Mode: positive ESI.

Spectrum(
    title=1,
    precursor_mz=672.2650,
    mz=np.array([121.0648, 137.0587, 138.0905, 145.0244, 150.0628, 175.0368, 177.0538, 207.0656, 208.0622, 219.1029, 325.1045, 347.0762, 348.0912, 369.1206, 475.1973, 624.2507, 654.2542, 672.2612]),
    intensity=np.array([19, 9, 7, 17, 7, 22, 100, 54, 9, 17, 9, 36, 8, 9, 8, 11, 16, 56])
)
Losses from the precursor: H2O to 654.2542. Elutes at 137 s.

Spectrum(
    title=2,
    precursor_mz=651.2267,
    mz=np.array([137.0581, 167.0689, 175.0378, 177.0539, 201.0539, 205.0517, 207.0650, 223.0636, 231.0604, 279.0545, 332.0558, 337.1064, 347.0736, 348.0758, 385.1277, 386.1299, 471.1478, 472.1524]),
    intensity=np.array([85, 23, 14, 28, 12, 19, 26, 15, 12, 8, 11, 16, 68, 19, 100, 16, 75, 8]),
    label=["C8H9O2+", "C9H11O3+", "C10H7O3+", "C10H9O3+", "C12H9O3+", "", "C11H11O4+", "", "", "C6H15O12+", "", "C20H17O5+", "C17H15O8+", "", "C21H21O7+", "", "C21H27O12+", ""]
)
Ion formula probably C31H39O15+. Elutes at 186 s.
Chance of each structure for C31H38O15 [M+H]+: COc1cc(C2Oc3c(OC)cc(C=CC(=O)OCC4OC(OC(C)(C)C(=O)O)C(O)C(O)C4O)cc3C2CO)cc(OC)c1O (in silico) 10% | other 90%

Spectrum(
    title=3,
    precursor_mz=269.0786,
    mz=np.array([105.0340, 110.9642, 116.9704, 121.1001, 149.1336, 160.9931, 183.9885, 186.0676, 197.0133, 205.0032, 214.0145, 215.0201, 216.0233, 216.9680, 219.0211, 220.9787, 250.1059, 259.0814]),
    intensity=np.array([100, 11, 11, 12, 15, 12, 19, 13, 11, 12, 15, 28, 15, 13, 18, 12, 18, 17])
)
Ion formula probably C16H13O4+. This scan alone may not settle the call. Much of the strong signal is not assigned to this ion. Elutes at 194 s.

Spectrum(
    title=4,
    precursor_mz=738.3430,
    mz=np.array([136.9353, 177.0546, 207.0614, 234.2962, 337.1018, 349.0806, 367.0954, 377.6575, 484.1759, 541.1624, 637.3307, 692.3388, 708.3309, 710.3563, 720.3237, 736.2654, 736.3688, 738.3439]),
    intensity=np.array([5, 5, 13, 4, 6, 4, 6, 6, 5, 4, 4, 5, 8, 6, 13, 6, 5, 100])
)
Losses from the precursor: CH2O to 708.3309, CH2O2 to 692.3388. Elutes at 216 s.

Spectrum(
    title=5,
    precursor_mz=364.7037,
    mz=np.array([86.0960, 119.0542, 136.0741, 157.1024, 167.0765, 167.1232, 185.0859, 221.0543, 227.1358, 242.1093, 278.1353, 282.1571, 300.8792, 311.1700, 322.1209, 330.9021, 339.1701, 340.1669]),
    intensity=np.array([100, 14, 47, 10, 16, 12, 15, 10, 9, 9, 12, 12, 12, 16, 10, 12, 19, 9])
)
Small ions: 86.0960 C5H12N+. Elutes at 233 s.

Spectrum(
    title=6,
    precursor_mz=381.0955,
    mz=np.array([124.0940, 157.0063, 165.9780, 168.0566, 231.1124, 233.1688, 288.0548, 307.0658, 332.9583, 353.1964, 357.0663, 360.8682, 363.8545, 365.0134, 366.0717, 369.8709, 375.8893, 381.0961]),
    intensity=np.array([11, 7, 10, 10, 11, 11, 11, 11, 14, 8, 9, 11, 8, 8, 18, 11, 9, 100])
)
Ion formula probably C19H18NaO7+. This scan alone may not settle the call. Elutes at 242 s.

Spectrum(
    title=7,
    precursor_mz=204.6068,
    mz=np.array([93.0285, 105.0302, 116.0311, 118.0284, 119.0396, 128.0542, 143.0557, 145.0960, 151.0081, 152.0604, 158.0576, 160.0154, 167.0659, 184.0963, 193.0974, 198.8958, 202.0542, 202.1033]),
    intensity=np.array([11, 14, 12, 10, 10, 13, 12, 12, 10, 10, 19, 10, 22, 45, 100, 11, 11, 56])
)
No confident match or formula. Elutes at 248 s.

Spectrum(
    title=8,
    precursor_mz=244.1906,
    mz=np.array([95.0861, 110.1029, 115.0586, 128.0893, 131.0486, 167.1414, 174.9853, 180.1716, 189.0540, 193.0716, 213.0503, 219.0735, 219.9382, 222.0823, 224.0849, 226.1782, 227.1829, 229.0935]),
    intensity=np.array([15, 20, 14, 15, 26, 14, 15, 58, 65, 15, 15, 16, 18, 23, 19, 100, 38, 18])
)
Composition C13H26NO3+; not identified further. Elutes at 257 s.

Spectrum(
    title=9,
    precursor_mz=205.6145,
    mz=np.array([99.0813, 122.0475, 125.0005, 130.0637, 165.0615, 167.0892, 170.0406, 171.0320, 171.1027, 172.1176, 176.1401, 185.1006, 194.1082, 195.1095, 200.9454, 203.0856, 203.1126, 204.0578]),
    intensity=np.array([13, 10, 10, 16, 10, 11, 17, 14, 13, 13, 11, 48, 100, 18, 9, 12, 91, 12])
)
Not annotated. Elutes at 267 s.

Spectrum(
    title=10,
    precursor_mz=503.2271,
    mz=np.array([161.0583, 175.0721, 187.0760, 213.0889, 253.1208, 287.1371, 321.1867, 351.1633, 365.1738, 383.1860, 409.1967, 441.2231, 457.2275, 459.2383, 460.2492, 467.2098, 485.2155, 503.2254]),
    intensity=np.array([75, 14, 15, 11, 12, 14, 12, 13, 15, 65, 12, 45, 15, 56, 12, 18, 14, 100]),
    label=["C10H9O2+", "", "C12H11O2+", "C14H13O2+", "C17H17O2+", "", "C22H25O2+", "C15H27O9+", "C23H25O4+", "C23H27O5+", "C25H29O5+ (loss of C2H6O4)", "C26H33O6+ (loss of CH2O3)", "", "C26H35O7+ (loss of CO2)", "", "C27H31O7+ (loss of 2 H2O)", "C27H33O8+ (loss of H2O)", "C27H35O9+ (precursor)"]
)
Ion formula probably C27H35O9+. Elutes at 314 s.
Chance of each structure for C27H34O9 [M+H]+: Cyclocalamin, COC(=O)CC1OC(C)(C)C2C(=O)C(O)C3(C)C(CCC4(C)C(c5ccoc5)OC(=O)C5OC543)C12C 15% | Isocyclocalamin, COC(=O)CC1OC(C)(C)C2C(O)C(=O)C3(C)C(CCC4(C)C(c5ccoc5)OC(=O)C5OC543)C12C 13% | COC(=O)CC1OC(C)(C)C2CC(=O)C3(C)C(C(O)CC4(C)C(c5ccoc5)OC(=O)C5OC543)C12C 6% | COC(=O)CC1OC(C)(C)C2CC(=O)C3(C)C(CCC4(C)C(c5ccoc5)OC(=O)C5OC543)C12CO 4% | other 62%

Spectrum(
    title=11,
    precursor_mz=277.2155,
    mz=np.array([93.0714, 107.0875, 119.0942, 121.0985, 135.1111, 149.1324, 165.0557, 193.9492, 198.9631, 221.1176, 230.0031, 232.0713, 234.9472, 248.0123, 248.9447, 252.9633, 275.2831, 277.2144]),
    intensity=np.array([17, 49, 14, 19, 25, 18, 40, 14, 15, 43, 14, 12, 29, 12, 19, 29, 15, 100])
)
Composition C18H29O2+; not identified further. This scan alone may not settle the call. Much of the strong signal is not assigned to this ion. Elutes at 404 s.

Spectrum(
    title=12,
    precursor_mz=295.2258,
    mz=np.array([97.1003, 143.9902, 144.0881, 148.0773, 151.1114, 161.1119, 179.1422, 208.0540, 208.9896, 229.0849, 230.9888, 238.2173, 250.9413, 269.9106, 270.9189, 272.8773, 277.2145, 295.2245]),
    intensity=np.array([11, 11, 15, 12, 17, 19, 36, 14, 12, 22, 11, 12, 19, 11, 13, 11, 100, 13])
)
Ion C18H31O3+, likely [M+H]+ of C18H30O3; structure open. Elutes at 448 s.

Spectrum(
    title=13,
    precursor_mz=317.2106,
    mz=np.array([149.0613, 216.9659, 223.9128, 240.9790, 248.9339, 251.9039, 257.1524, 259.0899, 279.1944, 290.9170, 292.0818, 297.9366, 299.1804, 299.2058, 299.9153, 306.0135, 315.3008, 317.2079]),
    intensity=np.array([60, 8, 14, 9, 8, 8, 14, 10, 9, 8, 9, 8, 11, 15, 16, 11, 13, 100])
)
Ion formula probably C18H30NaO3+. This ion alone may not settle the call. Much of the strong signal is not assigned to this ion. Elutes at 456 s.

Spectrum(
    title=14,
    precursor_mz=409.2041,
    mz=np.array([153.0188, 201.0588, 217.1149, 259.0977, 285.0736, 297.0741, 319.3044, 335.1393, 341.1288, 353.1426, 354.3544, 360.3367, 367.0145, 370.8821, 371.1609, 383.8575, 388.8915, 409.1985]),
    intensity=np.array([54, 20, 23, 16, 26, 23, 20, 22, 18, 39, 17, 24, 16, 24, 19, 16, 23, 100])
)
Ion formula probably C25H29O5+. This scan alone may not settle the call. Much of the strong signal is not assigned to this ion. Elutes at 462 s.

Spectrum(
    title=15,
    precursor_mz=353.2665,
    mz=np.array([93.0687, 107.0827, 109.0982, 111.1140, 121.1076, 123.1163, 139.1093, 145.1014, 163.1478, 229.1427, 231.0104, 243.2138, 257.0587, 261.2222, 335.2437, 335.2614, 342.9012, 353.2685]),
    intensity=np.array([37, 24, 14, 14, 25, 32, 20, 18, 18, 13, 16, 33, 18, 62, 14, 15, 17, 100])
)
Composition C21H37O4+; not identified further. This scan alone may not settle the call. Much of the strong signal is not assigned to this ion. Elutes at 488 s.

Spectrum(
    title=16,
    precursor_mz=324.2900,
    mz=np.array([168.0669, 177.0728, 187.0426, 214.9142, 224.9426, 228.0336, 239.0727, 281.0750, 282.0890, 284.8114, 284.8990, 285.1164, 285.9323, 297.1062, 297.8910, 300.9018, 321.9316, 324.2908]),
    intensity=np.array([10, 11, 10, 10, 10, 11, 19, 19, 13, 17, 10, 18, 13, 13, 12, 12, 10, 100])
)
Ion formula probably C20H38NO2+. Much of the strong signal is not assigned to this ion. Elutes at 492 s.

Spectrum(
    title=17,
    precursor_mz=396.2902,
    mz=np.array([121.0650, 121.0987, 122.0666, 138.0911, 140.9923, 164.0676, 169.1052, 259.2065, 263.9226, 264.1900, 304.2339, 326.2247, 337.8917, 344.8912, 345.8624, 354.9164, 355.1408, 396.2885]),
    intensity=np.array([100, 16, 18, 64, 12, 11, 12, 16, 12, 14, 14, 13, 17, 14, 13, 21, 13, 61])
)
Ion formula probably C26H38NO2+. Much of the strong signal is not assigned to this ion. Elutes at 509 s.

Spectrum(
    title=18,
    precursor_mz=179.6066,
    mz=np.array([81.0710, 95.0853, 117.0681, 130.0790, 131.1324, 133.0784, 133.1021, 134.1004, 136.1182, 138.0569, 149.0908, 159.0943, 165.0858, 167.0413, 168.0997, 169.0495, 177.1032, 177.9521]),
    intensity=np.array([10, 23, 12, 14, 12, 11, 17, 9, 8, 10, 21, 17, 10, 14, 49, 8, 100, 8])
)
No annotation. Elutes at 536 s.

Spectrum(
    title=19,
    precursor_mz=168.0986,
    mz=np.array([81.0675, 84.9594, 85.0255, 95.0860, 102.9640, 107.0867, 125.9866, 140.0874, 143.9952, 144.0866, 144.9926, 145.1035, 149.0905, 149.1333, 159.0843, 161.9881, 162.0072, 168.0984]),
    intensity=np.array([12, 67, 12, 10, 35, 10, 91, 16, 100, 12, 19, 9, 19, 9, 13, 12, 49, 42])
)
Small ions: 107.0867 C8H11+, 95.0860 C7H11+. Elutes at 537 s.

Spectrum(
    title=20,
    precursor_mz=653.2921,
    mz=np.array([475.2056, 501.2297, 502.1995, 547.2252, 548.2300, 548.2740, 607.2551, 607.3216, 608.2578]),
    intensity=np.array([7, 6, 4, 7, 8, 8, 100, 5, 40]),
    label=["", "", "", "C34H31N2O5+", "", "", "C35H35N4O6+ (loss of C2H6O)", "", ""]
)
Ion C37H41N4O7+, likely [M+H]+ of C37H40N4O7; structure open. Likely class: Tetrapyrroles and derivatives. This scan alone may not settle the call. Elutes at 567 s.

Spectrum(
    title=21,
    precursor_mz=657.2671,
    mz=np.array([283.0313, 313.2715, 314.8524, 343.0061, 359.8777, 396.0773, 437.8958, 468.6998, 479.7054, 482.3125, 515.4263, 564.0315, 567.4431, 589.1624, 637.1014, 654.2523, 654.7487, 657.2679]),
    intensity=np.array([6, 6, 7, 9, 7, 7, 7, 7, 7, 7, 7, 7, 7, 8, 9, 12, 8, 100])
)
Composition C37H38N4NaO6+; not identified further. This ion alone may not settle the call. Elutes at 627 s.

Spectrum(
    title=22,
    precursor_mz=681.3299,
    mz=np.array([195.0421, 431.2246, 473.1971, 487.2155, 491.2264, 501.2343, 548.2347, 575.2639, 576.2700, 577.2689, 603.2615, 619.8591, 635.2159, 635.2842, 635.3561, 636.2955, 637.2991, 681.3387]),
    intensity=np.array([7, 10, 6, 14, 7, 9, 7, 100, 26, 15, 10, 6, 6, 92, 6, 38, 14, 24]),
    label=["", "", "", "", "C27H31N4O5+", "", "", "C35H35N4O4+", "", "", "C36H35N4O5+ (loss of C3H10O2)", "", "", "C37H39N4O6+ (loss of C2H6O)", "", "", "", ""]
)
Ion formula probably C39H45N4O7+. Elutes at 649 s.

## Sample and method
Organism or sample type: Citrus sinensis
MS platform: maXis 4G
Preparation in this study: Ethanol extraction of leaf, budwood and root tissue; LC-MS/MS on a Bruker maXis 4G qTOF; ethanol blanks run on plates.
Setting: orchard grove
Material: Budwood
Strain: Valencia scion
Genotype: rootstock Swingle
Extract: ethanol
Disease rating: 3.5
Study: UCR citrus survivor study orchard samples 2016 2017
